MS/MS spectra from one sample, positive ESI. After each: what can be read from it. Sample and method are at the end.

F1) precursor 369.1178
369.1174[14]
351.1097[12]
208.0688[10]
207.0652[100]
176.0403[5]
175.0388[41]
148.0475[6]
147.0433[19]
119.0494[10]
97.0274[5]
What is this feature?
Ion C17H21O9+, likely [M+H-H2O]+ of C17H22O10; structure open. A better scan would help confirm this. (p = 0.82). Elutes at 137 s.
Assigned peaks: 369.1174 = C17H21O9+ (precursor) | 207.0652 = C11H11O4+ | 175.0388 = C10H7O3+ | 147.0433 = C9H7O2+ | 119.0494 = C8H7O+ | 97.0274 = C5H5O2+

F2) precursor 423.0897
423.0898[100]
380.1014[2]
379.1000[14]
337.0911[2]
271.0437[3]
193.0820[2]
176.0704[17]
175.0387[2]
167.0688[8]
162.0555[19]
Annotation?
Ion C17H20NaO11+, likely [M+Na]+ of C17H20O11; structure open. Elutes at 138 s.

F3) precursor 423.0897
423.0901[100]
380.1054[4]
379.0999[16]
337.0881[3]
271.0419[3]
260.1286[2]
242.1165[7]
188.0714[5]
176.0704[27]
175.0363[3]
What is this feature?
Composition C17H20NaO11+; not identified further. A better scan would help confirm this. Elutes at 145 s.

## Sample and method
Sample origin: Citrus sinensis
Mass spectrometer: maXis 4G
Preparation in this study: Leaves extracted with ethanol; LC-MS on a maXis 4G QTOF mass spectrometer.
Method: maXis 4G LC-MS
Extract: ethanol
Material: leaf
Project: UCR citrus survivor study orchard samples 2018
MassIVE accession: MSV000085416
